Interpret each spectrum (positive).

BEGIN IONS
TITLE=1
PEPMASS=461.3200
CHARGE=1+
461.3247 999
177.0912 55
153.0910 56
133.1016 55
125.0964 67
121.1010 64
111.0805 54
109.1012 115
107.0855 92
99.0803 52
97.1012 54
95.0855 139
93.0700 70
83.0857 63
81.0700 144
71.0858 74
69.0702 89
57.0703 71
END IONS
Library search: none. Tentative formulas, best first: C23H45N2O7+, score 0.11. Low-mass fragments fit 109.1012 C8H13+, 107.0855 C8H11+, 97.1012 C7H13+, 95.0855 C7H11+, 93.0700 C7H9+, 83.0857 C6H11+, 81.0700 C6H9+, 71.0858 C5H11+, 69.0702 C5H9+, 57.0703 C4H9+. tR 5.0 min.

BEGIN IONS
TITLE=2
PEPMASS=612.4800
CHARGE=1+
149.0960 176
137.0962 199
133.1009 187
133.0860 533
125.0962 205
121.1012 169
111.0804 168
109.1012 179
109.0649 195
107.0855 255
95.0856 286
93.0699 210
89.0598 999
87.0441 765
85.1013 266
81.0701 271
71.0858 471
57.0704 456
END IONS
Ion formula probably C32H67O10+. What was isolated is the M+1 isotope of that ion. Estimated probability 0.52. tR 5.0 min.

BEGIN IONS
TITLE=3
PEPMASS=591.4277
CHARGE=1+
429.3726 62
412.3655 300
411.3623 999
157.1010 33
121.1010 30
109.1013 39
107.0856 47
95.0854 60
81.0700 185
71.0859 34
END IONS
[M+H]+ of C35H58O7; a weak lead is CCC(CCC(C)C1CCC2C3C(=O)C=C4CC(OC5OC(CO)C(O)C(O)C5O)CCC4(C)C3CCC12C)C(C)C or something close to it. Class: Steroids and steroid derivatives. Estimated probability 0.66. tR 5.0 min.
Ranked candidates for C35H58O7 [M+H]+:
  66% CCC(CCC(C)C1CCC2C3C(=O)C=C4CC(OC5OC(CO)C(O)C(O)C5O)CCC4(C)C3CCC12C)C(C)C
  34% other
Annotated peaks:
  429.3726 = C29H49O2+
  411.3623 = C29H47O+
  107.0856 = C8H11+
  95.0854 = C7H11+
  81.0700 = C6H9+

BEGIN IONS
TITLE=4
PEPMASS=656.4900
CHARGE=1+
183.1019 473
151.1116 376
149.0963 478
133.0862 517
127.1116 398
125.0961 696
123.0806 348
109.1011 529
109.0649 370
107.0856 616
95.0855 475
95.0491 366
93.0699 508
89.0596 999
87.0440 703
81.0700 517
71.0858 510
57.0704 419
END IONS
Ion formula probably C33H70NO11+. This scan alone may not settle the call. Estimated probability 0.71. tR 5.0 min.
Annotated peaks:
  183.1019 = C10H15O3+
  151.1116 = C10H15O+
  127.1116 = C8H15O+
  109.1011 = C8H13+
  109.0649 = C7H9O+
  107.0856 = C8H11+
  95.0855 = C7H11+
  95.0491 = C6H7O+
  93.0699 = C7H9+
  89.0596 = C4H9O2+
  87.0440 = C4H7O2+
  81.0700 = C6H9+
  71.0858 = C5H11+
  57.0704 = C4H9+

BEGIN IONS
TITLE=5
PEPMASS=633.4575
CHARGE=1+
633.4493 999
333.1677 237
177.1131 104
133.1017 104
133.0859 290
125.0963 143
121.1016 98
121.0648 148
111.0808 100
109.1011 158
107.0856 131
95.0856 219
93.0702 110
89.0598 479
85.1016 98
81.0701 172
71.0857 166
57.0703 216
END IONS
C32H66NaO10+; most likely C32H66O10 as [M+Na]+. No structure assigned. Another ion of the same compound would help confirm this. Estimated probability 0.73. tR 5.0 min.
Annotated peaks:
  633.4493 = precursor
  177.1131 = C8H17O4+
  121.0648 = C8H9O+
  111.0808 = C7H11O+
  109.1011 = C8H13+
  107.0856 = C8H11+
  95.0856 = C7H11+
  93.0702 = C7H9+
  89.0598 = C4H9O2+
  85.1016 = C6H13+
  81.0701 = C6H9+
  71.0857 = C5H11+
  57.0703 = C4H9+

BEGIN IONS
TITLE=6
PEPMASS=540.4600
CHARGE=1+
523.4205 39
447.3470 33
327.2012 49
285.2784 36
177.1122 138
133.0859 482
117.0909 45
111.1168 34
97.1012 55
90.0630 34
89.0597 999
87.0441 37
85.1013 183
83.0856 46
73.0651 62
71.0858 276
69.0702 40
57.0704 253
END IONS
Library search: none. No confident formula. Low-mass fragments fit 97.1012 C7H13+, 89.0597 C4H9O2+, 85.1013 C6H13+, 71.0858 C5H11+, 57.0704 C4H9+. Often a marker: 89.0597 (polyethylene glycol unit); isomers are possible. tR 5.0 min.

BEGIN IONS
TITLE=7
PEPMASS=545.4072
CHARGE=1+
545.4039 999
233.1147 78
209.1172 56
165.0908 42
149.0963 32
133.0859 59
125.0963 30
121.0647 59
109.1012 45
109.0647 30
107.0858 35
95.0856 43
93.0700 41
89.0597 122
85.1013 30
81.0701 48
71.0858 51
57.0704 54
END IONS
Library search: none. No confident formula. Low-mass fragments fit 109.1012 C8H13+, 107.0858 C8H11+, 95.0856 C7H11+, 93.0700 C7H9+, 89.0597 C4H9O2+, 85.1013 C6H13+, 81.0701 C6H9+, 71.0858 C5H11+, 57.0704 C4H9+. Often a marker: 89.0597 (polyethylene glycol unit); isomers are possible. tR 5.0 min.

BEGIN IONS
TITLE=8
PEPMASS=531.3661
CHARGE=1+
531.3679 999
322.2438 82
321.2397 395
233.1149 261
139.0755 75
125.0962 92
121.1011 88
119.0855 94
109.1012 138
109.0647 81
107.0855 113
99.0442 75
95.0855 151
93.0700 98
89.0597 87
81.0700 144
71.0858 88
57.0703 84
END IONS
Ion formula probably C27H56KO7+. Another ion of the same compound would help confirm this. Estimated probability 0.53. tR 5.0 min.
Annotated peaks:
  531.3679 = precursor
  139.0755 = C8H11O2+
  119.0855 = C9H11+
  109.1012 = C8H13+
  109.0647 = C7H9O+
  107.0855 = C8H11+
  99.0442 = C5H7O2+
  95.0855 = C7H11+
  93.0700 = C7H9+
  81.0700 = C6H9+
  71.0858 = C5H11+
  57.0703 = C4H9+

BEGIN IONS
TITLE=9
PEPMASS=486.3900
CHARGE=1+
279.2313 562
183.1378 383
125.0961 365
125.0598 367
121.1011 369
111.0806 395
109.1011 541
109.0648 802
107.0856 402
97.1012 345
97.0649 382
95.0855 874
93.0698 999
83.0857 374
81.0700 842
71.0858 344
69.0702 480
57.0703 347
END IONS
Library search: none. Tentative formulas, best first: C31H52NO3+, score 0.19. Low-mass fragments fit 109.1011 C8H13+, 107.0856 C8H11+, 97.1012 C7H13+, 95.0855 C7H11+, 93.0698 C7H9+, 83.0857 C6H11+, 81.0700 C6H9+, 71.0858 C5H11+, 69.0702 C5H9+, 57.0703 C4H9+. tR 5.0 min.

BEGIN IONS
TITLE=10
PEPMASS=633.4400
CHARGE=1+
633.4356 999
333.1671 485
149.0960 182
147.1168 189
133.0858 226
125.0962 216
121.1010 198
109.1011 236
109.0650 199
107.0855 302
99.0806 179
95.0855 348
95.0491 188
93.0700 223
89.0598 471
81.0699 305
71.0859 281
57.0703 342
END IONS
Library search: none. Tentative formulas, best first: C37H61O8+, score 0.09. Low-mass fragments fit 147.1168 C11H15+, 109.1011 C8H13+, 107.0855 C8H11+, 95.0855 C7H11+, 93.0700 C7H9+, 89.0598 C4H9O2+, 81.0699 C6H9+, 71.0859 C5H11+, 57.0703 C4H9+. Often a marker: 89.0598 (polyethylene glycol unit); isomers are possible. tR 5.0 min.

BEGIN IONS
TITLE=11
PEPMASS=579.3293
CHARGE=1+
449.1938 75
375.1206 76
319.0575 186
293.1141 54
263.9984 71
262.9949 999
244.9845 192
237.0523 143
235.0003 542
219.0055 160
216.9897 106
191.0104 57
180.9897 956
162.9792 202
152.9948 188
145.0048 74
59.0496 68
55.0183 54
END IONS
Ion formula probably C28H52O10P+. Estimated probability 0.67. tR 5.1 min.
Annotated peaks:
  449.1938 = C20H34O9P+
  293.1141 = C12H22O6P+
  262.9949 = C8H8O8P+
  244.9845 = C8H6O7P+
  237.0523 = C8H14O6P+
  235.0003 = C7H8O7P+
  219.0055 = C7H8O6P+
  216.9897 = C7H6O6P+
  191.0104 = C6H8O5P+
  180.9897 = C4H6O6P+
  162.9792 = C4H4O5P+
  152.9948 = C3H6O5P+
  145.0048 = C5H6O3P+
  59.0496 = C3H7O+
  55.0183 = C3H3O+

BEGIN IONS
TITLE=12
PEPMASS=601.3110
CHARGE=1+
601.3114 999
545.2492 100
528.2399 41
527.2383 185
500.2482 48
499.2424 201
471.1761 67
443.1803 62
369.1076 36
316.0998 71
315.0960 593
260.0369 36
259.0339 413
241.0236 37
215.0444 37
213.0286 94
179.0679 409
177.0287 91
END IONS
C28H51NaO10P+; most likely C28H51O10P as [M+Na]+. No structure assigned. Estimated probability 0.84. tR 5.1 min.
Annotated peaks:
  601.3114 = precursor
  545.2492 = C24H43NaO10P+ (C4H8 lost)
  527.2383 = C24H41NaO9P+ (C4H10O lost)
  471.1761 = C20H33NaO9P+
  443.1803 = C19H33NaO8P+
  369.1076 = C15H23NaO7P+
  259.0339 = C8H13NaO6P+
  241.0236 = C8H11NaO5P+
  215.0444 = C7H13NaO4P+
  213.0286 = C7H11NaO4P+
  179.0679 = C8H12NaO3+
  177.0287 = C4H11NaO4P+

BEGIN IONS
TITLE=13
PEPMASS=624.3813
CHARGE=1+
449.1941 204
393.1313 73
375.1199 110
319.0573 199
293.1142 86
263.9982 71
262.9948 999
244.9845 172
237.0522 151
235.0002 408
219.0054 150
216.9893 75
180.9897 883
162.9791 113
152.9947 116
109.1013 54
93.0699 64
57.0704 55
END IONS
Ion formula probably C30H59NO10P+. Estimated probability 0.67. tR 5.1 min.
Annotated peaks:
  319.0573 = C12H16O8P+
  293.1142 = C12H22O6P+
  262.9948 = C8H8O8P+
  244.9845 = C8H6O7P+
  237.0522 = C8H14O6P+
  235.0002 = C7H8O7P+
  219.0054 = C7H8O6P+
  216.9893 = C7H6O6P+
  180.9897 = C4H6O6P+
  162.9791 = C4H4O5P+
  152.9947 = C3H6O5P+
  109.1013 = C8H13+
  93.0699 = C7H9+
  57.0704 = C4H9+

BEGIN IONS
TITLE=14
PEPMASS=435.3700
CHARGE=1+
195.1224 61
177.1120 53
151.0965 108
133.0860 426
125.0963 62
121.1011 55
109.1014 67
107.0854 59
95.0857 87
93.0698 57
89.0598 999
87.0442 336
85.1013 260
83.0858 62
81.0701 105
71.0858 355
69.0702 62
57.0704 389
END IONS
Ion formula probably C24H51O6+. Estimated probability 0.55. tR 5.1 min.
Ranked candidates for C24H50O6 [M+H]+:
  43% CCCCCCCCCCCCCCOCCOCCOCCOCCOCCO
  57% other
Annotated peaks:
  195.1224 = C8H19O5+
  151.0965 = C6H15O4+
  109.1014 = C8H13+
  107.0854 = C8H11+
  95.0857 = C7H11+
  93.0698 = C7H9+
  87.0442 = C4H7O2+
  85.1013 = C6H13+
  83.0858 = C6H11+
  81.0701 = C6H9+
  71.0858 = C5H11+
  69.0702 = C5H9+
  57.0704 = C4H9+

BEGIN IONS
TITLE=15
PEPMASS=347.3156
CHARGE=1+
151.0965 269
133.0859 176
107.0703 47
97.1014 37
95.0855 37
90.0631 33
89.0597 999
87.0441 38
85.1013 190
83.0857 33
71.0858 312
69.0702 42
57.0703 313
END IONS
[M+H]+ of C20H42O4; probably 2-[2-(2-tetradecoxyethoxy)ethoxy]ethanol, CCCCCCCCCCCCCCOCCOCCOCCO or a near isomer. Class: Organooxygen compounds. Estimated probability 0.70. tR 5.1 min.
Ranked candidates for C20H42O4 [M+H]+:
  70% 2-[2-(2-tetradecoxyethoxy)ethoxy]ethanol, CCCCCCCCCCCCCCOCCOCCOCCO
  30% other
Annotated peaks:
  151.0965 = C6H15O4+
  107.0703 = C4H11O3+
  85.1013 = C6H13+
  71.0858 = C5H11+
  69.0702 = C5H9+
  57.0703 = C4H9+

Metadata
Species: Homo sapiens
Acquired on: Q Exactive
Time: day 3
Extract: ethanol-water (9:1)
Method: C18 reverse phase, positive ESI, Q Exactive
Material: oral cavity swab
Accession: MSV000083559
